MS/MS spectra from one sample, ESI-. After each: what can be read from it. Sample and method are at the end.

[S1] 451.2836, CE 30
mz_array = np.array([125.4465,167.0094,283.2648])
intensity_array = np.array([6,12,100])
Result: [M-H]- of C22H45O7P; a weak lead is CCCCCCCCCCCCCCCCCC(=O)OCC(O)COP(=O)(O)OC or something close to it. Estimated probability 0.55. Eluted at 10.1 min.
Structure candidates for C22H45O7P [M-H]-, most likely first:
  55% CCCCCCCCCCCCCCCCCC(=O)OCC(O)COP(=O)(O)OC
  3% CCCCCCCCCCCCCCCCCC(=O)OC(CO)COP(=O)(O)OC (in silico)
  42% none of these
Annotated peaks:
  283.2648 C18H35O2-

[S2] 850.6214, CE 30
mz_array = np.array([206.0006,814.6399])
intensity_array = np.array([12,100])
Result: Ion C46H89ClNO10-, likely [M+Cl]- of C46H89NO10; structure open. Likely class: Sphingolipids. A better scan would help confirm this. Estimated probability 0.82. Eluted at 10.2 min.
Annotated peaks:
  206.0006 C10H5ClNO2-
  814.6399 C46H88NO10- (HCl lost)

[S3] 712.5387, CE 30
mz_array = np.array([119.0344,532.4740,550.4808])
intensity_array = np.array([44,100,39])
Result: Ion C40H74NO9-, likely [M-H]- of C40H75NO9; structure open. Likely class: Sphingolipids. Estimated probability 0.97. Eluted at 10.3 min.
Annotated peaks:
  119.0344 C4H7O4-
  532.4740 C34H62NO3-
  550.4808 C34H64NO4-

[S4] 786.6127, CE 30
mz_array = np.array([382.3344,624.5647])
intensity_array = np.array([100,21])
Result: Tentative composition C44H84NO10-. This ion alone may not settle the call. Eluted at 10.2 min.

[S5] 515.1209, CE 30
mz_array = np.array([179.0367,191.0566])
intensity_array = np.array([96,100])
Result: Isochlorogenic acid A, O=C(C=Cc1ccc(O)c(O)c1)OC1CC(O)(C(=O)O)CC(OC(=O)C=Cc2ccc(O)c(O)c2)C1O or a close isomer (C25H24O12, [M-H]-). Estimated probability 0.94. Eluted at 10.0 min.
Structure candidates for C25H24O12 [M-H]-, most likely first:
  32% Isochlorogenic acid A, O=C(C=Cc1ccc(O)c(O)c1)OC1CC(O)(C(=O)O)CC(OC(=O)C=Cc2ccc(O)c(O)c2)C1O
  25% Cynarin, O=C(C=Cc1ccc(O)c(O)c1)OC1CC(OC(=O)C=Cc2ccc(O)c(O)c2)(C(=O)O)CC(O)C1O
  19% 3,4-di-O-caffeoylquinic acid, O=C(C=Cc1ccc(O)c(O)c1)OC1CC(O)(C(=O)O)CC(O)C1OC(=O)C=Cc1ccc(O)c(O)c1
  5% O=C(C=Cc1ccc(O)c(O)c1)OC1CC(OC(=O)C=Cc2ccc(O)c(O)c2)C(O)C(O)(C(=O)O)C1
  5% 1,4-Dicaffeoylquinic acid, O=C(C=Cc1ccc(O)c(O)c1)OC1C(O)CC(OC(=O)C=Cc2ccc(O)c(O)c2)(C(=O)O)CC1O
  14% none of these
Annotated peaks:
  191.0566 C7H11O6-

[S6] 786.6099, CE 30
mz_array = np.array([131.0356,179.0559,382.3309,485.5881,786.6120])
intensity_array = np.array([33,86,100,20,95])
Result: Likely the lipid HexCer 38:1;O4 (C44H85NO10, [M-H]-). Estimated probability 0.81. Eluted at 10.1 min.
Annotated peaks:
  131.0356 C5H7O4-
  179.0559 C6H11O6-
  382.3309 C23H44NO3-
  786.6120 C44H84NO10- (precursor)

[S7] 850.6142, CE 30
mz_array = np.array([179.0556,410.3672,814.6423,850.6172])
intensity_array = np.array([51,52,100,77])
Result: Ion C46H89ClNO10-, likely [M+Cl]- of C46H89NO10; structure open. Estimated probability 0.88. Eluted at 10.2 min.
Annotated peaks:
  179.0556 C6H11O6-
  814.6423 C46H88NO10- (HCl lost)
  850.6172 C46H89ClNO10- (precursor)

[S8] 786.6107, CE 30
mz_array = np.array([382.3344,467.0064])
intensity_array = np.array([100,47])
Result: Tentative composition C44H84NO10-. This ion alone may not settle the call. Eluted at 9.9 min.

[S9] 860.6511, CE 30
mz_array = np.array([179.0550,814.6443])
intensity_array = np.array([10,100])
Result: Ion formula C47H90NO12-; adduct and structure open. Likely class: Sphingolipids. Estimated probability 1.00. Eluted at 10.2 min.
Annotated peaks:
  179.0550 C6H11O6-
  814.6443 C46H88NO10- (CH2O2 lost)

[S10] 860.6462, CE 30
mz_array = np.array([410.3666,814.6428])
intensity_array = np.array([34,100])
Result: Ion formula C47H90NO12-; adduct and structure open. Likely class: Sphingolipids. Estimated probability 1.00. Eluted at 10.2 min.
Annotated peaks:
  814.6428 C46H88NO10- (CH2O2 lost)

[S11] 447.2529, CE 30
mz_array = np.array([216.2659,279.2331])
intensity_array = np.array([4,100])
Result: [M-H]- of C22H41O7P; a weak lead is CCCCCC=CCC=CCCCCCCCC(=O)OCC(O)COP(=O)(O)OC or something close to it. Likely class: Glycerophospholipids. A better scan would help confirm this. Estimated probability 0.51. Eluted at 10.2 min.
Structure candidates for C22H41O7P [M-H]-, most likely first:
  51% CCCCCC=CCC=CCCCCCCCC(=O)OCC(O)COP(=O)(O)OC
  5% CCCCCC=CCC=CCCCCCCCC(=O)OC(CO)COP(=O)(O)OC (in silico)
  44% none of these
Annotated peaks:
  279.2331 C18H31O2-

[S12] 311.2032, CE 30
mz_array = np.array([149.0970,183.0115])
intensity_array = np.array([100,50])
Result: Ion C21H27O2-, likely [M-H]- of C21H28O2; structure open. Estimated probability 0.78. Eluted at 10.0 min.
Structure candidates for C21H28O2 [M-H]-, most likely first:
  10% 2-[(3,5-diethyl-2-hydroxyphenyl)methyl]-4,6-diethylphenol, CCc1cc(CC)c(O)c(Cc2cc(CC)cc(CC)c2O)c1
  7% Cc1cc(Cc2cc(C)c(C(C)C)cc2O)c(O)cc1C(C)C
  6% 2-tert-butyl-6-[(3-tert-butyl-2-hydroxyphenyl)methyl]phenol, CC(C)(C)c1cccc(Cc2cccc(C(C)(C)C)c2O)c1O
  6% 4-tert-butyl-2-[(5-tert-butyl-2-hydroxyphenyl)methyl]phenol, CC(C)(C)c1ccc(O)c(Cc2cc(C(C)(C)C)ccc2O)c1
  71% none of these
Annotated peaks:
  149.0970 C10H13O-

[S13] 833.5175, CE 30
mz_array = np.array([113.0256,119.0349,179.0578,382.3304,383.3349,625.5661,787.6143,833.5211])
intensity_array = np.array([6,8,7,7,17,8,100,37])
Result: Ion formula C43H78O13P-; adduct and structure open. A better scan would help confirm this. Some main peaks are unassigned, so the spectrum may be mixed. The spectrum may be mixed. Eluted at 10.0 min.

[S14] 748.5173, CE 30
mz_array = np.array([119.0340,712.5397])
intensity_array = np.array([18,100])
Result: Likely the lipid HexCer 34:2;O3 (C40H75NO9, [M+Cl]-). This ion alone may not settle the call. Estimated probability 0.77. Eluted at 10.3 min.
Annotated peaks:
  119.0340 C4H7O4-
  712.5397 C40H74NO9- (HCl lost)

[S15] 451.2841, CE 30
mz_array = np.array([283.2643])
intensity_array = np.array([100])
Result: [M-H]- of C22H45O7P; a weak lead is CCCCCCCCCCCCCCCCCC(=O)OCC(O)COP(=O)(O)OC or something close to it. Likely class: Glycerophospholipids. A better scan would help confirm this. Estimated probability 0.67. Eluted at 9.9 min.
Structure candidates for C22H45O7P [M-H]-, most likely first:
  67% CCCCCCCCCCCCCCCCCC(=O)OCC(O)COP(=O)(O)OC
  33% none of these
Annotated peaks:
  283.2643 C18H35O2-

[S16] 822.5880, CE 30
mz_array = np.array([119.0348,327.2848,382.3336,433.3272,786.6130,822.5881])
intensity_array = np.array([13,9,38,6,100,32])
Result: Likely the lipid HexCer 38:1;O4 (C44H85NO10, [M+Cl]-). This ion alone may not settle the call. Estimated probability 0.74. Eluted at 10.0 min.
Annotated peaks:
  119.0348 C4H7O4-
  382.3336 C23H44NO3-
  786.6130 C44H84NO10- (HCl lost)
  822.5881 C44H85ClNO10- (precursor)

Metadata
Sample origin: Ipomoea batatas
Acquired on: Shimadzu LCMS-9030
Sample metadata: extract: 80% methanol; method: reversed-phase C18, negative mode, Shimadzu LCMS-9030 qTOF; material: leaves; strain: Jane; number: 3; chromatography: Reversed phase; Shim pack Velox C18 (100 x 2.1 mm, 2.7 um)
Dataset: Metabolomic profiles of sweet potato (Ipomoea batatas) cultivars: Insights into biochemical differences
